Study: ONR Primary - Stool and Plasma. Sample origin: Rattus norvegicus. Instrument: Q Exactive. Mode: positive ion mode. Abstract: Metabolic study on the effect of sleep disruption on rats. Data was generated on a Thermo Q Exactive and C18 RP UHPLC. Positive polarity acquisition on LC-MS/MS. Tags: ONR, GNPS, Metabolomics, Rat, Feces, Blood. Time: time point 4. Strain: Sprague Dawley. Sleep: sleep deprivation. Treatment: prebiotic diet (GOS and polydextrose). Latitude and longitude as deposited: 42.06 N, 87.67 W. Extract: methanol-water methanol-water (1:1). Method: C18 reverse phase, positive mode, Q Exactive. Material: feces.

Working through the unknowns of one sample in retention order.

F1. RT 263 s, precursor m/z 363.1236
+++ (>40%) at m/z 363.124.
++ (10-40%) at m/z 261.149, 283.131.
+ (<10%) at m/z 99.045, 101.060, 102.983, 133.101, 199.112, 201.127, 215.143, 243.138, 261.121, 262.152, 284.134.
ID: Ion C17H24NaO5S+, likely [M+Na]+ of C17H24O5S; structure open. Another ion of the same compound would help confirm this. (p = 0.89).
Annotated peaks: 363.124 C17H24NaO5S+ precursor; 283.131 C16H20NaO3+ (CH4O2S lost); 261.149 C16H21O3+; 243.138 C16H19O2+; 215.143 C15H19O+; 133.101 C10H13+; 102.983 CH4NaO2S+; 99.045 C5H7O2+

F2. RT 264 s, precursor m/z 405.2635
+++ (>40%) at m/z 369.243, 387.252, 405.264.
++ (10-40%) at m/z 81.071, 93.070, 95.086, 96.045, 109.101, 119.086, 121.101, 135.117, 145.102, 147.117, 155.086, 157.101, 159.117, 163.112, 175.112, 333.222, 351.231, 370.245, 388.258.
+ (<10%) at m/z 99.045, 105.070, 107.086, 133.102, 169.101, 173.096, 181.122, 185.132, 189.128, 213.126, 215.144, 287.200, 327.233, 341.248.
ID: Ion C24H37O5+, likely [M+H]+ of C24H36O5; structure open. Class: Steroids and steroid derivatives. (p = 0.84).
Annotated peaks: 405.264 C24H37O5+ precursor; 369.243 C24H33O3+ (2 H2O lost); 341.248 C23H33O2+ (CH2O2 + H2O lost); 333.222 C24H29O+ (H8O4 lost); 327.233 C22H31O2+ (C2H6O3 lost); 287.200 C19H27O2+; 215.144 C15H19O+; 189.128 C13H17O+; 185.132 C14H17+; 181.122 C11H17O2+; 175.112 C12H15O+; 173.096 C12H13O+; 169.101 C13H13+; 163.112 C11H15O+; 159.117 C12H15+; 157.101 C12H13+; 155.086 C12H11+; 147.117 C11H15+; 145.102 C11H13+; 135.117 C10H15+; 133.102 C10H13+; 121.101 C9H13+; 119.086 C9H11+; 109.101 C8H13+; 107.086 C8H11+; 105.070 C8H9+; 99.045 C5H7O2+; 95.086 C7H11+; 93.070 C7H9+; 81.071 C6H9+

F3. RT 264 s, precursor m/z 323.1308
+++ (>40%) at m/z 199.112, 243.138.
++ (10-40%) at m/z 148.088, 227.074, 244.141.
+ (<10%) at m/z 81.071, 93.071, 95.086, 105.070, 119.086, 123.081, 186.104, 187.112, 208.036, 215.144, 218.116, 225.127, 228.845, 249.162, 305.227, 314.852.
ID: Formula candidates: C17H23O4S+, score 0.79. Top candidate: [M+H]+ of C17H22O4S. Under C17H23O4S+: main product ions: 243.138 C16H19O2+, 227.074 C11H15O3S+, 225.127 C16H17O+, 215.144 C15H19O+, 199.112 C14H15O+, 123.081 C8H11O+, 105.070 C8H9+, 95.086 C7H11+, 93.071 C7H9+. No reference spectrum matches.

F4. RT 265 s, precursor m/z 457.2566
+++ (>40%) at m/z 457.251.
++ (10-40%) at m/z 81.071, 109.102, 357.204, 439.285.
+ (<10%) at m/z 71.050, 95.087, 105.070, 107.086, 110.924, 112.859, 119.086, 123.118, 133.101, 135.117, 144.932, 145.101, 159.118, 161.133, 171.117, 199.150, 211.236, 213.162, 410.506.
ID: By mass alone: 171.117 C13H15+, 159.118 C12H15+, 145.101 C11H13+, 135.117 C10H15+, 133.101 C10H13+, 123.118 C9H15+, 109.102 C8H13+, 107.086 C8H11+, 105.070 C8H9+. Formula: undetermined. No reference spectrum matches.

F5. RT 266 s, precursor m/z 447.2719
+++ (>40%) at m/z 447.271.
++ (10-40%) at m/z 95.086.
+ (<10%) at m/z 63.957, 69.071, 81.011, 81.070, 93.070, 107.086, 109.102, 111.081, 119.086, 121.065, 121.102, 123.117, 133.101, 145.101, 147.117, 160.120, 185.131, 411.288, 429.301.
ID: Ion C24H40NaO6+, likely [M+Na]+ of C24H40O6; structure open. (p = 0.87).
Annotated peaks: 447.271 C24H40NaO6+ precursor; 147.117 C11H15+; 145.101 C11H13+; 133.101 C10H13+; 123.117 C9H15+; 121.102 C9H13+; 121.065 C8H9O+; 119.086 C9H11+; 111.081 C7H11O+; 109.102 C8H13+; 107.086 C8H11+; 95.086 C7H11+; 93.070 C7H9+; 81.070 C6H9+; 69.071 C5H9+

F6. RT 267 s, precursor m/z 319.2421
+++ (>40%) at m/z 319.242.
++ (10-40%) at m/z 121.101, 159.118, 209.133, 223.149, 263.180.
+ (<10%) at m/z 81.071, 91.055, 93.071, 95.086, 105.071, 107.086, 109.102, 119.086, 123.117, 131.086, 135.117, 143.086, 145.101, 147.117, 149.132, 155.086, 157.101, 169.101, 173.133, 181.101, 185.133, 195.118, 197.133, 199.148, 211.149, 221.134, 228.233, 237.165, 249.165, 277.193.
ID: Tentative composition C24H31+. (p = 0.77).
Annotated peaks: 319.242 C24H31+ precursor; 263.180 C20H23+ (C4H8 lost); 249.165 C19H21+ (C5H10 lost); 237.165 C18H21+ (C6H10 lost); 223.149 C17H19+ (C7H12 lost); 211.149 C16H19+; 209.133 C16H17+; 199.148 C15H19+; 197.133 C15H17+; 195.118 C15H15+; 185.133 C14H17+; 181.101 C14H13+; 173.133 C13H17+; 169.101 C13H13+; 159.118 C12H15+; 157.101 C12H13+; 155.086 C12H11+; 149.132 C11H17+; 147.117 C11H15+; 145.101 C11H13+; 143.086 C11H11+; 135.117 C10H15+; 131.086 C10H11+; 123.117 C9H15+; 121.101 C9H13+; 119.086 C9H11+; 109.102 C8H13+; 107.086 C8H11+; 105.071 C8H9+; 95.086 C7H11+; 93.071 C7H9+; 91.055 C7H7+; 81.071 C6H9+

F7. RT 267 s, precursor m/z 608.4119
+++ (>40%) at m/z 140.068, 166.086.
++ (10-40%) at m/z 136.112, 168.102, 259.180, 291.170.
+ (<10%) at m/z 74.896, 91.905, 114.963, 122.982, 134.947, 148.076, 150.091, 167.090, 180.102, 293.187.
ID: By mass alone: 150.091 C9H12NO+, 136.112 C9H14N+. Formula: undetermined. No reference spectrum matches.

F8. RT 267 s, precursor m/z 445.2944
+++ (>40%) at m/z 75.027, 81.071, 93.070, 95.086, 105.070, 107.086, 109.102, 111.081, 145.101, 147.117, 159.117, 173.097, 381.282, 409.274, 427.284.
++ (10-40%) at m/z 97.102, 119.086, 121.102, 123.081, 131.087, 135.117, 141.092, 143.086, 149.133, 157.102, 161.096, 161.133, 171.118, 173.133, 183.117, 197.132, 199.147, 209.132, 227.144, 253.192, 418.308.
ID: The ion is C27H41O5+. This scan alone may not settle the call. (p = 0.93).
Annotated peaks: 427.284 C27H39O4+ (H2O lost); 409.274 C27H37O3+ (2 H2O lost); 227.144 C16H19O+; 197.132 C15H17+; 183.117 C14H15+; 173.133 C13H17+; 173.097 C12H13O+; 171.118 C13H15+; 161.133 C12H17+; 161.096 C11H13O+; 159.117 C12H15+; 157.102 C12H13+; 149.133 C11H17+; 147.117 C11H15+; 145.101 C11H13+; 143.086 C11H11+; 141.092 C8H13O2+; 135.117 C10H15+; 131.087 C10H11+; 123.081 C8H11O+; 121.102 C9H13+; 119.086 C9H11+; 111.081 C7H11O+; 109.102 C8H13+; 107.086 C8H11+; 105.070 C8H9+; 97.102 C7H13+; 95.086 C7H11+; 93.070 C7H9+; 81.071 C6H9+

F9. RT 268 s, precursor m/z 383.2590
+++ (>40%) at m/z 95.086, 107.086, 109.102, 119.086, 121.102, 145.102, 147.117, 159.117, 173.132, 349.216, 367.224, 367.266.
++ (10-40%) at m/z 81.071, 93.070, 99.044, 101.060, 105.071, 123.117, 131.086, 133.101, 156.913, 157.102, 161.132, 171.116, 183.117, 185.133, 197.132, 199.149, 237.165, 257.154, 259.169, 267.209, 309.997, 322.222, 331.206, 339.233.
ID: Tentative composition C25H35O3+. (p = 0.72).
Annotated peaks: 349.216 C24H29O2+ (CH6O lost); 339.233 C23H31O2+ (C2H4O lost); 331.206 C24H27O+ (CH8O2 lost); 259.169 C17H23O2+; 257.154 C17H21O2+; 237.165 C18H21+; 199.149 C15H19+; 197.132 C15H17+; 185.133 C14H17+; 183.117 C14H15+; 173.132 C13H17+; 171.116 C13H15+; 161.132 C12H17+; 159.117 C12H15+; 157.102 C12H13+; 147.117 C11H15+; 145.102 C11H13+; 133.101 C10H13+; 131.086 C10H11+; 123.117 C9H15+; 121.102 C9H13+; 119.086 C9H11+; 109.102 C8H13+; 107.086 C8H11+; 105.071 C8H9+; 101.060 C5H9O2+; 99.044 C5H7O2+; 95.086 C7H11+; 93.070 C7H9+; 81.071 C6H9+

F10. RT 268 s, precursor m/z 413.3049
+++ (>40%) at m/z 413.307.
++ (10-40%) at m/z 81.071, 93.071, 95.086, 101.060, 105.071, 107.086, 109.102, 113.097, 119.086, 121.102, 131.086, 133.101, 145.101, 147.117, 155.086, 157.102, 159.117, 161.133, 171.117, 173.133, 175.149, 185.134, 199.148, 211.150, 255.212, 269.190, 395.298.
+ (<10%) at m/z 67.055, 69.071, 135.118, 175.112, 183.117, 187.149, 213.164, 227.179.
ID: The ion is C27H41O3+. (p = 1.00).
Annotated peaks: 413.307 C27H41O3+ precursor; 269.190 C19H25O+; 255.212 C19H27+; 213.164 C16H21+; 199.148 C15H19+; 187.149 C14H19+; 185.134 C14H17+; 183.117 C14H15+; 175.149 C13H19+; 175.112 C12H15O+; 173.133 C13H17+; 171.117 C13H15+; 161.133 C12H17+; 159.117 C12H15+; 157.102 C12H13+; 155.086 C12H11+; 147.117 C11H15+; 145.101 C11H13+; 135.118 C10H15+; 133.101 C10H13+; 131.086 C10H11+; 121.102 C9H13+; 119.086 C9H11+; 113.097 C7H13O+; 109.102 C8H13+; 107.086 C8H11+; 105.071 C8H9+; 101.060 C5H9O2+; 95.086 C7H11+; 93.071 C7H9+; 81.071 C6H9+; 69.071 C5H9+; 67.055 C5H7+

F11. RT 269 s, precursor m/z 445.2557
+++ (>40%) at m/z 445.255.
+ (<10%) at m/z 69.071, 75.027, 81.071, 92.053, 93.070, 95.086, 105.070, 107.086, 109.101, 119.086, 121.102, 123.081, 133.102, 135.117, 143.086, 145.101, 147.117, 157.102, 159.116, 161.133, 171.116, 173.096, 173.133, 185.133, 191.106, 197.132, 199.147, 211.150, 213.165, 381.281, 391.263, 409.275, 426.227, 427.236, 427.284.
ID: Tentative composition C24H38NaO6+. (p = 0.53).
Annotated peaks: 445.255 C24H38NaO6+ precursor; 213.165 C16H21+; 211.150 C16H19+; 191.106 C12H15O2+; 185.133 C14H17+; 173.133 C13H17+; 173.096 C12H13O+; 171.116 C13H15+; 161.133 C12H17+; 159.116 C12H15+; 157.102 C12H13+; 147.117 C11H15+; 145.101 C11H13+; 143.086 C11H11+; 135.117 C10H15+; 133.102 C10H13+; 123.081 C8H11O+; 121.102 C9H13+; 119.086 C9H11+; 109.101 C8H13+; 107.086 C8H11+; 105.070 C8H9+; 95.086 C7H11+; 93.070 C7H9+; 81.071 C6H9+; 69.071 C5H9+

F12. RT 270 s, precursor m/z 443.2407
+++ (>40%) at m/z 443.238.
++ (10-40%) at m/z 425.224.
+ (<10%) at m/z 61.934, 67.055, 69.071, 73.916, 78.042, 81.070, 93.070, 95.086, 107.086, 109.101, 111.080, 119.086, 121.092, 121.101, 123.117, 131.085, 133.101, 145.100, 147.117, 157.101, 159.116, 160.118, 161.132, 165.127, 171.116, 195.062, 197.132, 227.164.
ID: By mass alone: 165.127 C11H17O+, 147.117 C11H15+, 131.085 C10H11+, 123.117 C9H15+, 121.101 C9H13+, 119.086 C9H11+, 111.080 C7H11O+, 109.101 C8H13+, 107.086 C8H11+, 95.086 C7H11+, 93.070 C7H9+, 81.070 C6H9+. Formula: undetermined. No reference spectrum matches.

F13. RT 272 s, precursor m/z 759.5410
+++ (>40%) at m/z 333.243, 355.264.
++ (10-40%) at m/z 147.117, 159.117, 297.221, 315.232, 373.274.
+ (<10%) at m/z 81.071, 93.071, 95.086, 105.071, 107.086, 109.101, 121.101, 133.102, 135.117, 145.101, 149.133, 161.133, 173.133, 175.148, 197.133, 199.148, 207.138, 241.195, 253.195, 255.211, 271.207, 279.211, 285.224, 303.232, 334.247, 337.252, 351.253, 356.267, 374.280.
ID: Formula candidates: C45H75O9+, score 0.83. Top candidate: [M+H]+ of C45H74O9. Under C45H75O9+: peaks explained: 373.274 C24H37O3+, 355.264 C24H35O2+, 351.253 C21H35O4+, 333.243 C21H33O3+, 315.232 C21H31O2+, 303.232 C20H31O2+, 297.221 C21H29O+, 279.211 C21H27+, 255.211 C19H27+, 173.133 C13H17+, 161.133 C12H17+, 159.117 C12H15+, 149.133 C11H17+, 147.117 C11H15+, 145.101 C11H13+, 135.117 C10H15+, 133.102 C10H13+, 109.101 C8H13+, 107.086 C8H11+, 95.086 C7H11+, 81.071 C6H9+. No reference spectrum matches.

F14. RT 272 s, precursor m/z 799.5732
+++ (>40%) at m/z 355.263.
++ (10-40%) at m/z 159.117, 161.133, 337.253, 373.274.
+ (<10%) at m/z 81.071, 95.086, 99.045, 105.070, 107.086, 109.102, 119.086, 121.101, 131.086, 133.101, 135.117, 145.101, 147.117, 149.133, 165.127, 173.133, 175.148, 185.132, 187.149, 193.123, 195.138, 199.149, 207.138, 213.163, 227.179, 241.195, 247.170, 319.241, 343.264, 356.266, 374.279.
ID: Tentative composition C48H79O9+. Another ion of the same compound would help confirm this. (p = 0.74).
Annotated peaks: 373.274 C24H37O3+; 355.263 C24H35O2+; 343.264 C23H35O2+; 337.253 C24H33O+; 241.195 C18H25+; 207.138 C13H19O2+; 199.149 C15H19+; 175.148 C13H19+; 173.133 C13H17+; 165.127 C11H17O+; 161.133 C12H17+; 159.117 C12H15+; 149.133 C11H17+; 147.117 C11H15+; 145.101 C11H13+; 135.117 C10H15+; 133.101 C10H13+; 131.086 C10H11+; 121.101 C9H13+; 109.102 C8H13+; 107.086 C8H11+; 105.070 C8H9+; 95.086 C7H11+; 81.071 C6H9+

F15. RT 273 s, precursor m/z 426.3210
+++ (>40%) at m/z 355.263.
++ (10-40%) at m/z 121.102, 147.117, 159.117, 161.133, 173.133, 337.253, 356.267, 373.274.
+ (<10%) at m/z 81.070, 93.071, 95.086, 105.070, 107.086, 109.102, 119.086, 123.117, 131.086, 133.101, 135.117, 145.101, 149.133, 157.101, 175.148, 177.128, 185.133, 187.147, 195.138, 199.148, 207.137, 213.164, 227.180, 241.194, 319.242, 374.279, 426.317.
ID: [M+NH4]+ of C24H40O5, probably Muricholic acid, CC(CCC(=O)O)C1CCC2C3C(O)C(O)C4CC(O)CCC4(C)C3CCC12C. Class: Steroids and steroid derivatives. (p = 0.73).
Annotated peaks: 426.317 C24H44NO5+ precursor; 373.274 C24H37O3+ (2 H2O + NH3 lost); 355.263 C24H35O2+ (H9NO3 lost); 337.253 C24H33O+ (H11NO4 lost); 227.180 C17H23+; 213.164 C16H21+; 199.148 C15H19+; 195.138 C12H19O2+; 185.133 C14H17+; 177.128 C12H17O+; 175.148 C13H19+; 173.133 C13H17+; 161.133 C12H17+; 159.117 C12H15+; 157.101 C12H13+; 149.133 C11H17+; 147.117 C11H15+; 145.101 C11H13+; 135.117 C10H15+; 133.101 C10H13+; 131.086 C10H11+; 123.117 C9H15+; 121.102 C9H13+; 119.086 C9H11+; 109.102 C8H13+; 107.086 C8H11+; 105.070 C8H9+; 95.086 C7H11+; 93.071 C7H9+; 81.070 C6H9+
Candidates for C24H40O5 [M+NH4]+, with the chance of each: Muricholic acid, CC(CCC(=O)O)C1CCC2C3C(O)C(O)C4CC(O)CCC4(C)C3CCC12C, p=0.73; CC(CCC(=O)O)C1CCC2C3C(O)CC4CC(O)CCC4(C)C3C(O)CC12C, p=0.05; not listed, p=0.22
